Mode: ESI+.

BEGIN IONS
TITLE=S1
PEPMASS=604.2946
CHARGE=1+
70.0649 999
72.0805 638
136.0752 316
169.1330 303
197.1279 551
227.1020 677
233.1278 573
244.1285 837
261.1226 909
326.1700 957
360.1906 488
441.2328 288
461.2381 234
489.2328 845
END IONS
[M+H]+ of C29H41N5O9; probably beta-casochemotide-1, CC(C)C(NC(=O)C1CCCN1C(=O)C(N)Cc1ccc(O)cc1)C(=O)NC(CCC(=O)O)C(=O)N1CCCC1C(=O)O or a near isomer. Confidence 0.73. RT = 7.9 min.
Peaks:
- 489.2328 C24H33N4O7+
- 461.2381 C23H33N4O6+
- 441.2328 C20H33N4O7+
- 360.1906 C19H26N3O4+
- 326.1700 C15H24N3O5+
- 261.1226 C14H17N2O3+
- 244.1285 C10H18N3O4+
- 233.1278 C13H17N2O2+
- 227.1020 C10H15N2O4+
- 197.1279 C10H17N2O2+
- 169.1330 C9H17N2O+
- 136.0752 C8H10NO+
- 72.0805 C4H10N+
- 70.0649 C4H8N+
Candidates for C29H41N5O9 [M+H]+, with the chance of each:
- beta-casochemotide-1, CC(C)C(NC(=O)C1CCCN1C(=O)C(N)Cc1ccc(O)cc1)C(=O)NC(CCC(=O)O)C(=O)N1CCCC1C(=O)O, p=73%
- none of these, p=27%

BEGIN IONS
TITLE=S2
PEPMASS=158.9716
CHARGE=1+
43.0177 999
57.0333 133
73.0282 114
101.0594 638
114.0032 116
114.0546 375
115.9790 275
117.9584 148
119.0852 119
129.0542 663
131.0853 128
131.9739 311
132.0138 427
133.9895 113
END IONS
Formula: undetermined. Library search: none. RT = 7.7 min

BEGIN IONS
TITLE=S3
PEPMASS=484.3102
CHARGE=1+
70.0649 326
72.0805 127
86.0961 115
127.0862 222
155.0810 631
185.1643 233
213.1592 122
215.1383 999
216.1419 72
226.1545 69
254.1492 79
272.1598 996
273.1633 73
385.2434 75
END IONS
[M+H]+ of C23H41N5O6; a weak lead is CC(C)CC(NC(=O)C(N)C(C)C)C(=O)NCC(=O)N1CCCC1C(=O)NC(C(=O)O)C(C)C or something close to it. Class: Polypeptides. Confidence 0.52. RT = 8.0 min.
Peaks:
- 385.2434 C18H33N4O5+ (loss of C5H9NO)
- 272.1598 C12H22N3O4+
- 254.1492 C12H20N3O3+
- 226.1545 C11H20N3O2+
- 215.1383 C10H19N2O3+
- 213.1592 C11H21N2O2+
- 185.1643 C10H21N2O+
- 155.0810 C7H11N2O2+
- 127.0862 C6H11N2O+
- 86.0961 C5H12N+
- 72.0805 C4H10N+
- 70.0649 C4H8N+
Candidates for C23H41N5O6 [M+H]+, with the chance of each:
- CC(C)CC(NC(=O)C(N)C(C)C)C(=O)NCC(=O)N1CCCC1C(=O)NC(C(=O)O)C(C)C, p=32%
- CCC(C)C(NC(=O)C(N)C(C)C)C(=O)NCC(=O)N1CCCC1C(=O)NC(C(=O)O)C(C)C (in silico), p=4%
- CCC(C)C(N)C(=O)NC(C(=O)NCC(=O)N1CCCC1C(=O)NC(C(=O)O)C(C)C)C(C)C (in silico), p=4%
- none of these, p=60%

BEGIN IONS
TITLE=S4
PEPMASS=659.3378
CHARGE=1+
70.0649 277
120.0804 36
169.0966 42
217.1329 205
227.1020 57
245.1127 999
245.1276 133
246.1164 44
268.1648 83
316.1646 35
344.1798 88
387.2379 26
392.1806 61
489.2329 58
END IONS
[M+H]+ of C32H46N6O9; probably CC(NC(=O)C(N)C(C)C)C(=O)N1CCCC1C(=O)NC(Cc1ccccc1)C(=O)N1CCCC1C(=O)NC(CCC(=O)O)C(=O)O or a near isomer. Confidence 0.77. RT = 7.8 min.
Peaks:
- 489.2329 C24H33N4O7+
- 392.1806 C19H26N3O6+
- 344.1798 C15H26N3O6+
- 268.1648 C13H22N3O3+
- 245.1276 C14H17N2O2+
- 227.1020 C10H15N2O4+
- 217.1329 C13H17N2O+
- 169.0966 C8H13N2O2+
- 70.0649 C4H8N+
Candidates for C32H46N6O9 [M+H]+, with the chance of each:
- CC(NC(=O)C(N)C(C)C)C(=O)N1CCCC1C(=O)NC(Cc1ccccc1)C(=O)N1CCCC1C(=O)NC(CCC(=O)O)C(=O)O, p=77%
- none of these, p=23%

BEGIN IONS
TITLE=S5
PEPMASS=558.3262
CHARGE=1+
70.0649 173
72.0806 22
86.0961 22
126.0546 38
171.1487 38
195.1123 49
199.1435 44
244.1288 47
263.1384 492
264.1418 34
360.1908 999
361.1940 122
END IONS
[M+H]+ of C29H43N5O6; a weak lead is CC(C)C(N)C(=O)NC(C(=O)N1CCCC1C(=O)N1CCCC1C(=O)NC(Cc1ccccc1)C(=O)O)C(C)C or something close to it. Confidence 0.55. RT = 8.0 min.
Peaks:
- 360.1908 C19H26N3O4+
- 263.1384 C14H19N2O3+
- 244.1288 C10H18N3O4+
- 199.1435 C10H19N2O2+
- 195.1123 C10H15N2O2+
- 70.0649 C4H8N+
Candidates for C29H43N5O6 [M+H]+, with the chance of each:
- CC(C)C(N)C(=O)NC(C(=O)N1CCCC1C(=O)N1CCCC1C(=O)NC(Cc1ccccc1)C(=O)O)C(C)C, p=55%
- none of these, p=45%

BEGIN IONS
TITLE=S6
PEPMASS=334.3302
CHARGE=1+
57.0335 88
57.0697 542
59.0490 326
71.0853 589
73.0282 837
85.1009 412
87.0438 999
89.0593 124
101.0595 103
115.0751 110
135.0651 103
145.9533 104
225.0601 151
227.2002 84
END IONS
Small ions: 115.0751 C6H11O2+, 101.0595 C5H9O2+, 89.0593 C4H9O2+, 87.0438 C4H7O2+, 85.1009 C6H13+, 73.0282 C3H5O2+, 71.0853 C5H11+, 59.0490 C3H7O+, 57.0697 C4H9+, 57.0335 C3H5O+. Formula: undetermined. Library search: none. RT = 7.7 min

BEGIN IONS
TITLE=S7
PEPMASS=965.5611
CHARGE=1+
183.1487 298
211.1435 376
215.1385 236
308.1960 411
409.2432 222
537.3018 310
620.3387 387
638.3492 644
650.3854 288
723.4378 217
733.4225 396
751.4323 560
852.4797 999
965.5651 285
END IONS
Ion C45H77N10O13+, likely [M+H]+ of C45H76N10O13; structure open. Confidence 0.86. RT = 8.0 min.
Peaks:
- 965.5651 precursor
- 852.4797 C39H66N9O12+
- 751.4323 C35H59N8O10+
- 308.1960 C16H26N3O3+
- 215.1385 C10H19N2O3+
- 211.1435 C11H19N2O2+
- 183.1487 C10H19N2O+
Candidates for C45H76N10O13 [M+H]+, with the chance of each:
- CCC(C)C(N)C(=O)N1CCCC1C(=O)N1CCCC1C(=O)NC(CC(C)C)C(=O)NC(C(=O)NC(CCC(N)=O)C(=O)NC(C(=O)N1CCCC1C(=O)NC(C(=O)O)C(C)C)C(C)O)C(C)O, p=44%
- none of these, p=56%

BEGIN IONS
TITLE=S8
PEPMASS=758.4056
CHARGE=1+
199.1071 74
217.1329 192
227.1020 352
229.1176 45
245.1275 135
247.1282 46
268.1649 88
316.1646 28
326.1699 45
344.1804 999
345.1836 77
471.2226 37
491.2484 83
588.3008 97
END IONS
Ion C37H56N7O10+, likely [M+H]+ of C37H55N7O10; structure open. Class: Carboxylic acids and derivatives. Confidence 0.87. RT = 7.8 min.
Peaks:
- 588.3008 C29H42N5O8+
- 491.2484 C24H35N4O7+
- 344.1804 C15H26N3O6+
- 326.1699 C15H24N3O5+
- 268.1649 C13H22N3O3+
- 247.1282 C10H19N2O5+
- 245.1275 C14H17N2O2+
- 229.1176 C10H17N2O4+
- 227.1020 C10H15N2O4+
- 217.1329 C13H17N2O+
- 199.1071 C9H15N2O3+
Candidates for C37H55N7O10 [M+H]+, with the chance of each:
- CC(NC(=O)C(N)C(C)C)C(=O)N1CCCC1C(=O)NC(Cc1ccccc1)C(=O)N1CCCC1C(=O)NC(CCC(=O)O)C(=O)NC(C(=O)O)C(C)C (in silico), p=22%
- none of these, p=78%

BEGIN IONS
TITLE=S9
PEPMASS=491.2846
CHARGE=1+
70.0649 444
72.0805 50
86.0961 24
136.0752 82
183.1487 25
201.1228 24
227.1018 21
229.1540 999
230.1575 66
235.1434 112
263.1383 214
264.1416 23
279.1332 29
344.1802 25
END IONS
Ion formula probably C25H39N4O6+. Confidence 0.89. RT = 7.9 min.
Peaks:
- 263.1383 C14H19N2O3+
- 235.1434 C13H19N2O2+
- 229.1540 C11H21N2O3+
- 136.0752 C8H10NO+
- 72.0805 C4H10N+
- 70.0649 C4H8N+

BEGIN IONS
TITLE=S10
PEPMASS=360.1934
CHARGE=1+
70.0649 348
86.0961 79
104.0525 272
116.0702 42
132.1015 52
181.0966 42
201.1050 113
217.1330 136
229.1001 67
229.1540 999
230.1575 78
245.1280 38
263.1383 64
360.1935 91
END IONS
Ion C16H30N3O4S+, likely [M+H]+ of C16H29N3O4S; structure open. Class: Carboxylic acids and derivatives. Confidence 0.89. RT = 8.0 min.
Peaks:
- 360.1935 precursor
- 263.1383 C14H19N2O3+ (loss of C2H11NOS)
- 229.1540 C11H21N2O3+
- 229.1001 C10H17N2O2S+
- 217.1330 C13H17N2O+
- 201.1050 C9H17N2OS+
- 181.0966 C9H13N2O2+
- 132.1015 C6H14NO2+
- 116.0702 C5H10NO2+
- 104.0525 C4H10NS+
- 86.0961 C5H12N+
- 70.0649 C4H8N+
Candidates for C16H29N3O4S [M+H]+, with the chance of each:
- Met-Pro-Leu, CSCCC(N)C(=O)N1CCCC1C(=O)NC(CC(C)C)C(=O)O, p=20%
- Met-Pro-Ile, CCC(C)C(NC(=O)C1CCCN1C(=O)C(N)CCSC)C(=O)O, p=17%
- none of these, p=63%

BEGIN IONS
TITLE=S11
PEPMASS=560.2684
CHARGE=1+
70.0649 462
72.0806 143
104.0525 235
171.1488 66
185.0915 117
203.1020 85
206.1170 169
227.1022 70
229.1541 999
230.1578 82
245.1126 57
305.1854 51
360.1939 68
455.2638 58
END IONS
Small ions: 171.1488 C9H19N2O+, 72.0806 C4H10N+, 70.0649 C4H8N+. Often a marker: 70.0649 (proline immonium); isomers are possible. Formula: undetermined. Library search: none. RT = 8.0 min

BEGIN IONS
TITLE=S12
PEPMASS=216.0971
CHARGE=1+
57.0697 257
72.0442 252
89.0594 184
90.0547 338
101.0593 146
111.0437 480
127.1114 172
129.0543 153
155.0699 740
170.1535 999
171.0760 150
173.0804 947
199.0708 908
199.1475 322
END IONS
Ion formula probably C8H14N3O4+. RT = 7.7 min

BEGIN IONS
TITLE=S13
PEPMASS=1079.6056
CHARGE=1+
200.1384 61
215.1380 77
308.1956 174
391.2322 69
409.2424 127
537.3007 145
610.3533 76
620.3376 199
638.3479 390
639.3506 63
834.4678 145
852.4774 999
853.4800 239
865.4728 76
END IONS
[M+H]+ of C49H82N12O15; a weak lead is CCC(C)C(NC(=O)C(N)CC(N)=O)C(=O)N1CCCC1C(=O)N1CCCC1C(=O)NC(CC(C)C)C(=O)NC(C(=O)NC(CCC(N)=O)C(=O)NC(C(=O)N1CCCC1C(=O)NC(C(=O)O)C(C)C)C(C)O)C(C)O or something close to it. Confidence 0.51. RT = 7.8 min.
Peaks:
- 308.1956 C16H26N3O3+
- 215.1380 C10H19N2O3+
- 200.1384 C9H18N3O2+
Candidates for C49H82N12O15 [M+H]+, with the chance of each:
- CCC(C)C(NC(=O)C(N)CC(N)=O)C(=O)N1CCCC1C(=O)N1CCCC1C(=O)NC(CC(C)C)C(=O)NC(C(=O)NC(CCC(N)=O)C(=O)NC(C(=O)N1CCCC1C(=O)NC(C(=O)O)C(C)C)C(C)O)C(C)O, p=23%
- none of these, p=77%

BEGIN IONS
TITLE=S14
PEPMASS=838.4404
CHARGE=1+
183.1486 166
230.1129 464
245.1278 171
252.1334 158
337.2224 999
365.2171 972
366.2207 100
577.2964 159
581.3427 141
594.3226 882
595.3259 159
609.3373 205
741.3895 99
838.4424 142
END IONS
[M+H]+ of C41H59N9O10; a weak lead is CCC(C)C(NC(=O)C1CCCN1C(=O)CNC(=O)C1CCCN1C(=O)C(Cc1ccccc1)NC(=O)C1CCCN1)C(=O)N1CCCC1C(=O)NC(CC(N)=O)C(=O)O or something close to it. Confidence 0.52. RT = 8.0 min.
Peaks:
- 838.4424 precursor
- 741.3895 C36H53N8O9+ (loss of C5H7NO)
- 594.3226 C27H44N7O8+
- 577.2964 C27H41N6O8+
- 365.2171 C18H29N4O4+
- 337.2224 C17H29N4O3+
- 252.1334 C12H18N3O3+
- 245.1278 C14H17N2O2+
- 230.1129 C9H16N3O4+
- 183.1486 C10H19N2O+
Candidates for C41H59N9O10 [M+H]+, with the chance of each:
- CCC(C)C(NC(=O)C1CCCN1C(=O)CNC(=O)C1CCCN1C(=O)C(Cc1ccccc1)NC(=O)C1CCCN1)C(=O)N1CCCC1C(=O)NC(CC(N)=O)C(=O)O, p=52%
- CC(C)CC(NC(=O)C1CCCN1C(=O)CNC(=O)C1CCCN1C(=O)C(Cc1ccccc1)NC(=O)C1CCCN1)C(=O)N1CCCC1C(=O)NC(CC(N)=O)C(=O)O (in silico), p=5%
- none of these, p=43%

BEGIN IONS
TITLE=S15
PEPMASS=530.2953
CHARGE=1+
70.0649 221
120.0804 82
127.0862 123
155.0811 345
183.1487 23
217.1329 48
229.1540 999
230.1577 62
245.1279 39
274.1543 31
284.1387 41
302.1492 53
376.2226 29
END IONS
[M+H]+ of C27H39N5O6; a weak lead is CCC(C)C(NC(=O)C1CCCN1C(=O)C(Cc1ccccc1)NC(=O)C1CCCN1C(=O)CN)C(=O)O or something close to it. Confidence 0.53. RT = 7.9 min.
Peaks:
- 302.1492 C16H20N3O3+
- 284.1387 C16H18N3O2+
- 229.1540 C11H21N2O3+
- 217.1329 C13H17N2O+
- 155.0811 C7H11N2O2+
- 127.0862 C6H11N2O+
- 120.0804 C8H10N+
- 70.0649 C4H8N+
Candidates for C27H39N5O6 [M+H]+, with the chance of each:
- CCC(C)C(NC(=O)C1CCCN1C(=O)C(Cc1ccccc1)NC(=O)C1CCCN1C(=O)CN)C(=O)O, p=32%
- CC(C)CC(NC(=O)C1CCCN1C(=O)C(Cc1ccccc1)NC(=O)C1CCCN1C(=O)CN)C(=O)O, p=21%
- none of these, p=47%

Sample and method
Source: Archangium primigenium
MS platform: Orbitrap Fusion
Method: Orbitrap Fusion
Data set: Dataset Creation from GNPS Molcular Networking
Keywords: Archangium
Accession: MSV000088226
